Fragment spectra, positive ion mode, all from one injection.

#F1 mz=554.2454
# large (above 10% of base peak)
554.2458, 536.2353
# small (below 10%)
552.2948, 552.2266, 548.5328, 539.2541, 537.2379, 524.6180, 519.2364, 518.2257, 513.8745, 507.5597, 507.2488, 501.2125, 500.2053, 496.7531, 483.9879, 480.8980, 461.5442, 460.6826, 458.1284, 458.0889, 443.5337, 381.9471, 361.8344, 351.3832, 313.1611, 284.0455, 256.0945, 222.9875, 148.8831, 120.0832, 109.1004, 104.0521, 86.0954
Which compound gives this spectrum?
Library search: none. No confident formula. Mass differences fit H2O to 536.2353, 2 H2O to 518.2257. tR 225 s.

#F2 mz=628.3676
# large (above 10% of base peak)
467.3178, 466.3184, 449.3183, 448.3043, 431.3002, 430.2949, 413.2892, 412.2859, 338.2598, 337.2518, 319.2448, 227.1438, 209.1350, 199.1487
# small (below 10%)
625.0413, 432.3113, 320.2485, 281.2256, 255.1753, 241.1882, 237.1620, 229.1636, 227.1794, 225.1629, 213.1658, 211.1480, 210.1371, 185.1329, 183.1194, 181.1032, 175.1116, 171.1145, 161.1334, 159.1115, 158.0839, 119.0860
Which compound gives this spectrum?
Ion C32H54NO11+, likely [M+H]+ of C32H53NO11; structure open. Class: Steroids and steroid derivatives. Estimated probability 0.91. tR 230 s.
Peak assignments: 119.0860 = C9H11+; 175.1116 = C12H15O+; 185.1329 = C14H17+; 199.1487 = C15H19+; 211.1480 = C16H19+; 225.1629 = C17H21+; 227.1438 = C16H19O+; 227.1794 = C17H23+; 255.1753 = C18H23O+; 337.2518 = C24H33O+; 338.2598 = C24H34O+•; 430.2949 = C26H40NO4+; 432.3113 = C26H42NO4+; 448.3043 = C26H42NO5+; 466.3184 = C26H44NO6+
Possible structures for C32H53NO11 [M+H]+ (probability): 0.08 CC(CCC(=O)NCC(=O)O)C1CCC2C3C(O)CC4CC(OC5OC(CO)C(O)C(O)C5O)CCC4(C)C3CC(O)C12C (in silico); 0.03 CC(CCC(=O)NCC(=O)O)C1CCC2C3C(O)CC4CC(O)CCC4(C)C3CC(OC3OC(CO)C(O)C(O)C3O)C12C (in silico); 0.89 not listed

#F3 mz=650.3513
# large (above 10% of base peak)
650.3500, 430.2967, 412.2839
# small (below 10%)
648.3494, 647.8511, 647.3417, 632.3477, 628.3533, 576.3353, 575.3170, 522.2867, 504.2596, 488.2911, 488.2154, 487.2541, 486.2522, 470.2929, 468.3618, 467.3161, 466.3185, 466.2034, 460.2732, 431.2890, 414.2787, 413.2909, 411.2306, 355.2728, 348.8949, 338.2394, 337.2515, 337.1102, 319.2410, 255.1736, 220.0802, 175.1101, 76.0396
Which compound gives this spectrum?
Ion formula probably C32H53NNaO11+. Estimated probability 0.80. tR 230 s.
Peak assignments: 76.0396 = C2H6NO2+; 175.1101 = C10H16NaO+; 220.0802 = C6H15NNaO6+; 255.1736 = C18H23O+; 337.1102 = C11H22NaO10+; 413.2909 = C23H41O6+; 414.2787 = C29H36NO+; 430.2967 = C26H40NO4+; 466.2034 = C21H33NNaO9+; 466.3185 = C26H44NO6+; 467.3161 = C30H43O4+; 468.3618 = C31H48O3+•; 575.3170 = C30H48NaO9+ (C2H5NO2 lost); 650.3500 = precursor

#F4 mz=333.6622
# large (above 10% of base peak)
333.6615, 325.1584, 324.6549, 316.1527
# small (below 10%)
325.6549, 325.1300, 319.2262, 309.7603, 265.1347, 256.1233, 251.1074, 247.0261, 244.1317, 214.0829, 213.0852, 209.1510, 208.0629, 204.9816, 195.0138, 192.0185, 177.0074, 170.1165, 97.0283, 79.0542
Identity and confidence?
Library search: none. No confident formula. Fragments with one fitting formula: 97.0283 C5H5O2+, 79.0542 C6H7+. tR 232 s.

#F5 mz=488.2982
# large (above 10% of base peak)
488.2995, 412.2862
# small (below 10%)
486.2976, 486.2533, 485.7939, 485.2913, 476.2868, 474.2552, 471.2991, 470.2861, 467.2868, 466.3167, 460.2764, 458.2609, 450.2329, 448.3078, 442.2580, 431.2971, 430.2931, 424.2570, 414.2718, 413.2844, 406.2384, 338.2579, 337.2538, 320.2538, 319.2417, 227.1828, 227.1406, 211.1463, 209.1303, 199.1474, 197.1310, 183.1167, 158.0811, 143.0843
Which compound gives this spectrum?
[M+Na]+ of C26H43NO6; probably glycocholic acid, CC(CCC(=O)NCC(=O)O)C1CCC2C3C(O)CC4CC(O)CCC4(C)C3CC(O)C12C or a near isomer. tR 248 s.

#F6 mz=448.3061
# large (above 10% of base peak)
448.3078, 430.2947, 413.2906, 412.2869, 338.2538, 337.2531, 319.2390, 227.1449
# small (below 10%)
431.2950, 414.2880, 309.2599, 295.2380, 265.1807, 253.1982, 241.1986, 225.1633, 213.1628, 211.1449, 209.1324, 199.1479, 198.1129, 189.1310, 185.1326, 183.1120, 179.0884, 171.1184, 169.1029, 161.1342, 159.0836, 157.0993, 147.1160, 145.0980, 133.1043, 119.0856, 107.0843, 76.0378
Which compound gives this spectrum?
Ion formula C26H42NO5+; adduct and structure open. This scan alone may not settle the call. tR 248 s.

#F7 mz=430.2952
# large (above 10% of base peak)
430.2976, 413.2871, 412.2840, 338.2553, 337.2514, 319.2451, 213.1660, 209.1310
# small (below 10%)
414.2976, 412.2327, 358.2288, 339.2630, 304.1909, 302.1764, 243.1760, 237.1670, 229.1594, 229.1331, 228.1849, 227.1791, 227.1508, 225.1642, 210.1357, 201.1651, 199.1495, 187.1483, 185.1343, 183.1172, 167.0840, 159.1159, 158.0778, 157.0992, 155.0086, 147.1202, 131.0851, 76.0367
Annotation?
Ion formula C26H40NO4+; adduct and structure open. This scan alone may not settle the call. Estimated probability 0.95. tR 248 s.
Peak assignments: 183.1172 = C14H15+; 225.1642 = C17H21+; 227.1791 = C17H23+; 229.1594 = C16H21O+; 302.1764 = C18H24NO3+; 337.2514 = C24H33O+ (C2H7NO3 lost); 412.2840 = C26H38NO3+ (H2O lost); 430.2976 = precursor

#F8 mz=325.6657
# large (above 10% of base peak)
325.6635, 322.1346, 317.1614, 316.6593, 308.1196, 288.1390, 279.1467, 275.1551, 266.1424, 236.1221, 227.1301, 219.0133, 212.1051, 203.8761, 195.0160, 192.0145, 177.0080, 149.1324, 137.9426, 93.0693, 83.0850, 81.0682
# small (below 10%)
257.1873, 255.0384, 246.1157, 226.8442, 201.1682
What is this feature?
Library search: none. No confident formula. Fragments with one fitting formula: 93.0693 C7H9+, 83.0850 C6H11+. tR 251 s.

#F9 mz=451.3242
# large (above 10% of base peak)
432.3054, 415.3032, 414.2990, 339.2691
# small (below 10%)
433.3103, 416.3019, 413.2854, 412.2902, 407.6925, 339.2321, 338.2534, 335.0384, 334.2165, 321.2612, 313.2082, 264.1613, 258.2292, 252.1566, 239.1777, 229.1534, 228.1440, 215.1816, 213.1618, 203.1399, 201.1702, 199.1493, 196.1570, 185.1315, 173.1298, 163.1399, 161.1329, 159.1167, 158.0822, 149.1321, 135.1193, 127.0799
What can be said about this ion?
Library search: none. No confident formula. Fragments with one fitting formula: 161.1329 C12H17+, 159.1167 C12H15+. tR 252 s.

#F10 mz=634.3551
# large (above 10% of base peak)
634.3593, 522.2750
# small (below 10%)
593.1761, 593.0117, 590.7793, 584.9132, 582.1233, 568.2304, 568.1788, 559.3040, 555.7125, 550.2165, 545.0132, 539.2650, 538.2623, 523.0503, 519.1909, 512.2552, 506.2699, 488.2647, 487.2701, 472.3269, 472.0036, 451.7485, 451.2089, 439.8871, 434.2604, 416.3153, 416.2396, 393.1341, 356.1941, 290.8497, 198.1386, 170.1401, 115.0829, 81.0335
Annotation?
Ion formula C32H53NNaO10+; adduct and structure open. This ion alone may not settle the call. tR 253 s.

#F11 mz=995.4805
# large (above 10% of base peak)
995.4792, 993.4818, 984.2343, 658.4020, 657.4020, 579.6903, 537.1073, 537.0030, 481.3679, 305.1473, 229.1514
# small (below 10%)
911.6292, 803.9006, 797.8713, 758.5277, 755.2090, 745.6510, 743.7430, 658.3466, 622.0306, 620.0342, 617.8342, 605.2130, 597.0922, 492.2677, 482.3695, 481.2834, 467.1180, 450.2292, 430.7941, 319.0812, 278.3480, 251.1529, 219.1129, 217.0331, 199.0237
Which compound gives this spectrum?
Ion formula probably C48H76NaO20+. This scan alone may not settle the call. tR 269 s.

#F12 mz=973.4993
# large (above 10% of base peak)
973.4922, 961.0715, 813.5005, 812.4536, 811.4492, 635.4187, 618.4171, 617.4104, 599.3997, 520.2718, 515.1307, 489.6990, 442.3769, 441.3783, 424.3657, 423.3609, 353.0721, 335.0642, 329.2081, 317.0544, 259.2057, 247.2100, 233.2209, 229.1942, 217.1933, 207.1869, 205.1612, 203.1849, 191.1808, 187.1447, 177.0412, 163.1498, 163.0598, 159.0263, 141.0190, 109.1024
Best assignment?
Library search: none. No confident formula. Mass differences fit C6H10O5 to 811.4492. Fragments with one fitting formula: 141.0190 C6H5O4+. tR 271 s.

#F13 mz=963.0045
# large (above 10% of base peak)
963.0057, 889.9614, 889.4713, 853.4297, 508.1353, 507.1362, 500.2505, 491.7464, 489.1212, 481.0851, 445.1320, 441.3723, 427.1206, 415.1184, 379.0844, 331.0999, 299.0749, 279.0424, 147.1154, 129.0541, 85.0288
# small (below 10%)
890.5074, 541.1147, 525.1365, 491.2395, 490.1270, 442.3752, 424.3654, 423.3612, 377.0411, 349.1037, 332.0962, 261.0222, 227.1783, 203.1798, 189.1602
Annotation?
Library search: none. No confident formula. Fragments with one fitting formula: 85.0288 C4H5O2+. tR 277 s.

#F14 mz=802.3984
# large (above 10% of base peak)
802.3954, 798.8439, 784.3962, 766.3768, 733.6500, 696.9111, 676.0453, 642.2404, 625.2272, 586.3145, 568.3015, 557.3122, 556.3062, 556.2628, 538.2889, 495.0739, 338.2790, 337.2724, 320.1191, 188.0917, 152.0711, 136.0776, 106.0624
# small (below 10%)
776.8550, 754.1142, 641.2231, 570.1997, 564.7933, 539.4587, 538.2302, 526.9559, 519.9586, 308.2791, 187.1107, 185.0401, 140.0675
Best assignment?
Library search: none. No confident formula. Mass differences fit 2 H2O to 766.3768. Fragments with one fitting formula: 152.0711 C8H10NO2+. tR 314 s.

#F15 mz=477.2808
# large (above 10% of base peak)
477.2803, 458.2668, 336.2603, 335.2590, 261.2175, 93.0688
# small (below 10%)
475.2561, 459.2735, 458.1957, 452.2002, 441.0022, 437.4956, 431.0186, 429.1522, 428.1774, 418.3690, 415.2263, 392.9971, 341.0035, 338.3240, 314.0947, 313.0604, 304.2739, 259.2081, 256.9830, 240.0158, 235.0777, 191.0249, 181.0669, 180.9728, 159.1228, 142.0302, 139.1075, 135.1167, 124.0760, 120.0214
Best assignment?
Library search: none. No confident formula. Fragments with one fitting formula: 135.1167 C10H15+, 124.0760 C7H10NO+. tR 320 s.

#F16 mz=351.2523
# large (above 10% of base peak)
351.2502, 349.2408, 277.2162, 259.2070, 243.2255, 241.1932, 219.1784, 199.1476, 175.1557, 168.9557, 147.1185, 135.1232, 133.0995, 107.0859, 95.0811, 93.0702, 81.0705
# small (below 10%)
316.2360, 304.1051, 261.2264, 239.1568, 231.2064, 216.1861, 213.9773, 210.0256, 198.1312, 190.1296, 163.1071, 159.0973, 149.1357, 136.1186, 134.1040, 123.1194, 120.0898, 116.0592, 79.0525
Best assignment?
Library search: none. No confident formula. Fragments with one fitting formula: 107.0859 C8H11+, 93.0702 C7H9+, 81.0705 C6H9+. tR 326 s.

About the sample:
Sample origin: Homo sapiens
Mass spectrometer: impact
Method: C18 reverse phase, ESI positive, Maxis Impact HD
Time: day 0
Material: feces
Clinical group: healthy
Extract: ethanol-water (9:1)
Data set: Malawi Legume Study
MassIVE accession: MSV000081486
